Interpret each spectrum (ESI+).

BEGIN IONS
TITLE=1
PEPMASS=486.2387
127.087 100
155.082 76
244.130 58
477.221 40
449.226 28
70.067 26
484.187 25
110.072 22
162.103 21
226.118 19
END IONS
Best ion formula, uncertain: C22H33N5NaO6+. Another ion of the same compound would help confirm this. RT 57 s.

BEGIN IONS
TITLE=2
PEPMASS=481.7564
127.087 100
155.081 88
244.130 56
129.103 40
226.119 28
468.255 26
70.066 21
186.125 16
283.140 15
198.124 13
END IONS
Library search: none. No formula scored well. Small ions: 70.066 C4H8N+. Often a marker: 70.066 (proline immonium); isomers are possible. RT 52 s.

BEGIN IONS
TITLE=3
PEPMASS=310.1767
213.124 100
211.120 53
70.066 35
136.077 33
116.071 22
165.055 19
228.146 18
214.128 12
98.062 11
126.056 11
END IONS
Peaks explained: 213.124 C10H17N2O3+, 136.077 C8H10NO+, 70.066 C4H8N+. [M+H]+ of C15H23N3O4; a weak lead is Pro-Pro-Pro, O=C(O)C1CCCN1C(=O)C1CCCN1C(=O)C1CCCN1 or something close to it. RT 53 s.
Possible structures for C15H23N3O4 [M+H]+ (probability): Pro-Pro-Pro, O=C(O)C1CCCN1C(=O)C1CCCN1C(=O)C1CCCN1, p=60% | none of these, p=40%

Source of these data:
Source: Homo sapiens
MS platform: maXis
Sample metadata: material: saliva; extract: methanol; treatment: after tooth brushing; time: time point 2
Project: SEED - Saliva Metabolomics
Tags: SEED, Saliva
Repository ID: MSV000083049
